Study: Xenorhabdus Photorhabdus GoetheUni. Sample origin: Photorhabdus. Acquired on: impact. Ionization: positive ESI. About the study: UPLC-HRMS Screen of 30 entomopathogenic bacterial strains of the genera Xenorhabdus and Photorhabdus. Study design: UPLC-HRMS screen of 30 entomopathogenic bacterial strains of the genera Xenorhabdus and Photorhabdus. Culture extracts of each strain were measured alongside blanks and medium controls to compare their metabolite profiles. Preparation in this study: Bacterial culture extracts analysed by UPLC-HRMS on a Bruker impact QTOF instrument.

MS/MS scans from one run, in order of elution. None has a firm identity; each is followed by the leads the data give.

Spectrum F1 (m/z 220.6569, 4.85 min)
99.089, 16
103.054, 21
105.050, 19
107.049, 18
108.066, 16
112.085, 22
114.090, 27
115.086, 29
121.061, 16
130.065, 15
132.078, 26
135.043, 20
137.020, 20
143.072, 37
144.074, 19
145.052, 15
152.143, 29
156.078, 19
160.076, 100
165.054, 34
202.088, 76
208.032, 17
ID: No formula scored well. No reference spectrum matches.

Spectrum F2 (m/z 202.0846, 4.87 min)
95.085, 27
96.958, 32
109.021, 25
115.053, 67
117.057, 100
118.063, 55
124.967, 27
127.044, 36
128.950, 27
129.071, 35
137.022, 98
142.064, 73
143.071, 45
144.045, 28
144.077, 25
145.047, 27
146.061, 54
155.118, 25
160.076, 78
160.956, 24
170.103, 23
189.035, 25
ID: Tentative composition C12H12NO2+. This spectrum alone may not be enough to confirm it. Some main peaks are unassigned, so the spectrum may be mixed.

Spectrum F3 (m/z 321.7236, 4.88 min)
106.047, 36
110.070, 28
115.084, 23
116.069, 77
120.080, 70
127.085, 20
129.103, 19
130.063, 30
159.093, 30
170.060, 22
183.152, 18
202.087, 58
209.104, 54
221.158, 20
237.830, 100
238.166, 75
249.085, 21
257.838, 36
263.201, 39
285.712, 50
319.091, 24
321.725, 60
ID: Small ions: 116.069 C5H10NO2+, 115.084 C5H11N2O+. No formula scored well. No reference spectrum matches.

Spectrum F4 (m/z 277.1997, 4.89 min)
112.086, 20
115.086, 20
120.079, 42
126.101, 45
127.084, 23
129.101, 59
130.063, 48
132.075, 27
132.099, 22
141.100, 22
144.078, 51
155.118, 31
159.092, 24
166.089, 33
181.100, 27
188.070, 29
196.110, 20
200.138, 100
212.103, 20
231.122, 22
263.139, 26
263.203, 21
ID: Small ions: 115.086 C5H11N2O+. No formula scored well. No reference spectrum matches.

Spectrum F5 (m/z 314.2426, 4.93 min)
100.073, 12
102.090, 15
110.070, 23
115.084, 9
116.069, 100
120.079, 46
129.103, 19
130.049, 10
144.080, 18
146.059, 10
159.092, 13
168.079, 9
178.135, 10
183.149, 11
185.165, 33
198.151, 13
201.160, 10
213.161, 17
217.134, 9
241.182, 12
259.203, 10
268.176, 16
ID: Small ions: 129.103 C6H13N2O+, 116.069 C5H10NO2+, 115.084 C5H11N2O+. No formula scored well. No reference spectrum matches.

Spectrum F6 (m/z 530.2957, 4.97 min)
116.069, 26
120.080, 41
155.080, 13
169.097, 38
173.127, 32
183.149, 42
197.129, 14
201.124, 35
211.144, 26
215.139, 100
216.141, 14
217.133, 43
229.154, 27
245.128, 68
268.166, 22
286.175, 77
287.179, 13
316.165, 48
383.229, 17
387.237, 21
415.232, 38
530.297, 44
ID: C27H40N5O6+; most likely C27H39N5O6 as [M+H]+. No structure assigned. Likely class: Polypeptides. This scan alone may not settle the call.
Chance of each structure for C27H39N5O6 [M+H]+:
CC(NC(=O)C(N)C(C)C)C(=O)N1CCCC1C(=O)NC(Cc1ccccc1)C(=O)N1CCCC1C(=O)O 32%
CC(NC(=O)C1CCCN1C(=O)C(N)Cc1ccccc1)C(=O)NC(C(=O)N1CCCC1C(=O)O)C(C)C (in silico) 3%
other 65%
Peak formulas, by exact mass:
530.297: C27H40N5O6+ precursor
415.232: C22H31N4O4+
316.165: C17H22N3O3+
217.133: C13H17N2O+
197.129: C15H17+
183.149: C10H19N2O+
173.127: C8H17N2O2+
169.097: C8H13N2O2+
155.080: C7H11N2O2+
120.080: C8H10N+
116.069: C5H10NO2+

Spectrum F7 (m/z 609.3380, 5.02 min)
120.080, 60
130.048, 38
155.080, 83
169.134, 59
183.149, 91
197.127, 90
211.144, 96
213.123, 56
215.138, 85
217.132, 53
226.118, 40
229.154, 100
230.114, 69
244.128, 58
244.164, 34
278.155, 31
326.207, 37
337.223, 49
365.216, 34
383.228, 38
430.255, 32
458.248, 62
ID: Small ions: 169.134 C9H17N2O+. No formula scored well. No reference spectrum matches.

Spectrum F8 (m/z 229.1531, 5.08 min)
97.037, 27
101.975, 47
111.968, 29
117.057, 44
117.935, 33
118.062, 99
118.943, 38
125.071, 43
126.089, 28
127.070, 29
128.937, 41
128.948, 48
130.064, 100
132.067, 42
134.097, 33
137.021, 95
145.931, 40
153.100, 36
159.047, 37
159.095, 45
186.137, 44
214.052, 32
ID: Tentative composition C11H21N2O3+. May be an in-source fragment. Some main peaks are unassigned, so the spectrum may be mixed.

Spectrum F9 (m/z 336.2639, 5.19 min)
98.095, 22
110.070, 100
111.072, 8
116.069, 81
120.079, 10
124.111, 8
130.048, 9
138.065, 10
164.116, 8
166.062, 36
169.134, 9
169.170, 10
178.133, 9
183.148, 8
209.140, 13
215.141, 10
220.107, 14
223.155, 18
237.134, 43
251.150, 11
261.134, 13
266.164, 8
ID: Small ions: 169.134 C9H17N2O+, 124.111 C8H14N+, 116.069 C5H10NO2+, 98.095 C6H12N+. No formula scored well. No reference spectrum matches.

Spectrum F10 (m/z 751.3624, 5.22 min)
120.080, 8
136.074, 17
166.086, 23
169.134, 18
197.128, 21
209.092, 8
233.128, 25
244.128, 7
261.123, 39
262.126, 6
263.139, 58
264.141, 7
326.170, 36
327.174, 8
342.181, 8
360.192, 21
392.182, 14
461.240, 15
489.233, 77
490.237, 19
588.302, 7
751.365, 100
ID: Likely CC(C)C(NC(=O)C1CCCN1C(=O)C(N)Cc1ccc(O)cc1)C(=O)NC(CCC(=O)O)C(=O)N1CCCC1C(=O)NC(Cc1ccccc1)C(=O)O or a close isomer (C38H50N6O10, [M+H]+). Likely class: Carboxylic acids and derivatives.
Chance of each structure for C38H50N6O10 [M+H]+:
CC(C)C(NC(=O)C1CCCN1C(=O)C(N)Cc1ccc(O)cc1)C(=O)NC(CCC(=O)O)C(=O)N1CCCC1C(=O)NC(Cc1ccccc1)C(=O)O 77%
other 23%
Peak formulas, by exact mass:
751.365: C38H51N6O10+ precursor
197.128: C10H17N2O2+
169.134: C9H17N2O+
166.086: C9H12NO2+
136.074: C8H10NO+
120.080: C8H10N+

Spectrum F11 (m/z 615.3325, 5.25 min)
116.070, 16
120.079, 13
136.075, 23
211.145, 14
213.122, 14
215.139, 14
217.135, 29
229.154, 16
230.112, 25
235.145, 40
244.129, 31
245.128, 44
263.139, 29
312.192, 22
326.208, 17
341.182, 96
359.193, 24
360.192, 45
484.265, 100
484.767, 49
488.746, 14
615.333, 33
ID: Small ions: 116.070 C5H10NO2+. No formula scored well. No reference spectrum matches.

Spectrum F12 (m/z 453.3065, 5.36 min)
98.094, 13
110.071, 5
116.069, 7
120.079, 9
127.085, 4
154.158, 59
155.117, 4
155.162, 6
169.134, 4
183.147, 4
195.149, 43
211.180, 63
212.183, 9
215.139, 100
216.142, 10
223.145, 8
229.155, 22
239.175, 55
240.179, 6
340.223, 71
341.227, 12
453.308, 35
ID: C23H41N4O5+; most likely C23H40N4O5 as [M+H]+. No structure assigned.
Peak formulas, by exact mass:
453.308: C23H41N4O5+ precursor
223.145: C17H19+
211.180: C12H23N2O+
195.149: C11H19N2O+
155.117: C8H15N2O+
154.158: C10H20N+
120.079: C8H10N+
116.069: C5H10NO2+
110.071: C5H8N3+
98.094: C6H12N+

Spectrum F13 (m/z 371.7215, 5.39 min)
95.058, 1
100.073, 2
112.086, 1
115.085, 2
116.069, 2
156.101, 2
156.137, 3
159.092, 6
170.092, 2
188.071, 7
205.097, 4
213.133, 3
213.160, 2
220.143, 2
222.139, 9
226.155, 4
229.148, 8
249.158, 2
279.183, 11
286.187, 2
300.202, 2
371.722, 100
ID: Small ions: 116.069 C5H10NO2+, 115.085 C5H11N2O+. No formula scored well. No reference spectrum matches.

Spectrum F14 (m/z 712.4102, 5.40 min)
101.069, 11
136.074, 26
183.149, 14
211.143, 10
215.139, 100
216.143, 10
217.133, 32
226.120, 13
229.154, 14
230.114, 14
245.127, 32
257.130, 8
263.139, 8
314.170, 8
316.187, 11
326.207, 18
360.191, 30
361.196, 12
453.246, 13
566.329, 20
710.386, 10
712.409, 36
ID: Small ions: 101.069 C4H9N2O+. No formula scored well. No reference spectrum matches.

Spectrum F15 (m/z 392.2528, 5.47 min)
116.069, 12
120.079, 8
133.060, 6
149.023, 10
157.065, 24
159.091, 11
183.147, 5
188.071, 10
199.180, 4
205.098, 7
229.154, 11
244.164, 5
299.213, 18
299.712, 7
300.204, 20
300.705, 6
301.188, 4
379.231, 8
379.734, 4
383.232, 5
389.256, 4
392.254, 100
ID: Mass differences fit C3H9NO2 to 301.188. Small ions: 116.069 C5H10NO2+. No formula scored well. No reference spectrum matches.

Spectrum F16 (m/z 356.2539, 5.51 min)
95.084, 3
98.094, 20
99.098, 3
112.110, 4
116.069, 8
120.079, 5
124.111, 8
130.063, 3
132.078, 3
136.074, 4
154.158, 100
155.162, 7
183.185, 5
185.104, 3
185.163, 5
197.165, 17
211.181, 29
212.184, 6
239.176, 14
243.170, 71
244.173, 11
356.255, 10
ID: C18H34N3O4+; most likely C18H33N3O4 as [M+H]+. No structure assigned. Likely class: Carboxylic acids and derivatives. This scan alone may not settle the call.
Peak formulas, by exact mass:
356.255: C18H34N3O4+ precursor
211.181: C12H23N2O+
197.165: C11H21N2O+
185.163: C10H21N2O+
183.185: C11H23N2+
154.158: C10H20N+
124.111: C8H14N+
120.079: C8H10N+
116.069: C5H10NO2+
98.094: C6H12N+

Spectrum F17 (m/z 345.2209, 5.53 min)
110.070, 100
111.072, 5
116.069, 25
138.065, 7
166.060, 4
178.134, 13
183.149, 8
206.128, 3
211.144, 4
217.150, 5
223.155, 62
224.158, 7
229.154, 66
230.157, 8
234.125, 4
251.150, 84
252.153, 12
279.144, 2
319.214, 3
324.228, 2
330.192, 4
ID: Likely magnesium adduct ion: MgC13H34N2O5Na+.

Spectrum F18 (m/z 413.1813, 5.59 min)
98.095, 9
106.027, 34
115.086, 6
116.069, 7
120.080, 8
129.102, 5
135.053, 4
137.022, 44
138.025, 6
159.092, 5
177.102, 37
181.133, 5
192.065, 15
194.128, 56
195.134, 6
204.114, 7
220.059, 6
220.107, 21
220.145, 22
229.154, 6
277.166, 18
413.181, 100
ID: Small ions: 116.069 C5H10NO2+, 115.086 C5H11N2O+, 98.095 C6H12N+. Ranked ion formulas (unconfirmed): C21H25N4O5+ (100% of fragment height). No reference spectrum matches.

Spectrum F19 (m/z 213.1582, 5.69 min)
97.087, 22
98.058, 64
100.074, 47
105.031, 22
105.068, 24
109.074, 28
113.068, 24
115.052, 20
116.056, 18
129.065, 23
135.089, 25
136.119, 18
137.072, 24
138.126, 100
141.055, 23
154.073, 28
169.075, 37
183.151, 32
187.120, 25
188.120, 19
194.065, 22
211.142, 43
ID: Mass differences fit C2H5NO2 to 138.126. Ranked ion formulas (unconfirmed): C11H21N2O2+ (64% of fragment height). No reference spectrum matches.

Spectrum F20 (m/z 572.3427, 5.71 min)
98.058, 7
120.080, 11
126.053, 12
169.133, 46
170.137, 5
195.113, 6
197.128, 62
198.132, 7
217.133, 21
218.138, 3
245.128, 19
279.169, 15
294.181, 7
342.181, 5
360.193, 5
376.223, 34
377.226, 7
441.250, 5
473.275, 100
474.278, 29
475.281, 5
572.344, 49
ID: [M+H]+ of C30H45N5O6; a weak lead is CC(C)CC(NC(=O)C(Cc1ccccc1)NC(=O)C1CCCN1C(=O)C1CCCN1C(=O)C(N)C(C)C)C(=O)O or something close to it. Likely class: Polypeptides.
Chance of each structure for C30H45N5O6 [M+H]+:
CC(C)CC(NC(=O)C(Cc1ccccc1)NC(=O)C1CCCN1C(=O)C1CCCN1C(=O)C(N)C(C)C)C(=O)O 59%
other 41%
Peak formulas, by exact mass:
572.344: C30H46N5O6+ precursor
473.275: C25H37N4O5+
342.181: C19H24N3O3+
217.133: C13H17N2O+
197.128: C10H17N2O2+
195.113: C10H15N2O2+
169.133: C9H17N2O+
126.053: C6H8NO2+
120.080: C8H10N+
98.058: C5H8NO+

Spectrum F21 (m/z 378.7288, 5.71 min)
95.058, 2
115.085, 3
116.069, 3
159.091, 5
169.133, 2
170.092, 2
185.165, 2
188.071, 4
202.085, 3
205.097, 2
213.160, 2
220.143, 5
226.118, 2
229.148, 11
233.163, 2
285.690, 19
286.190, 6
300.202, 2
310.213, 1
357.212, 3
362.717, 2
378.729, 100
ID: Small ions: 116.069 C5H10NO2+, 115.085 C5H11N2O+. No formula scored well. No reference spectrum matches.

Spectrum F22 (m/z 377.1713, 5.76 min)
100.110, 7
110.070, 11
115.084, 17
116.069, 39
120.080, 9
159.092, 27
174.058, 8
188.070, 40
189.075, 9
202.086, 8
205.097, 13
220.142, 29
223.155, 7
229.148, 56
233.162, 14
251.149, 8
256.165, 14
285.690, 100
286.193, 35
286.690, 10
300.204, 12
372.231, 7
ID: Small ions: 116.069 C5H10NO2+, 115.084 C5H11N2O+, 100.110 C6H14N+. No formula scored well. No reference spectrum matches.
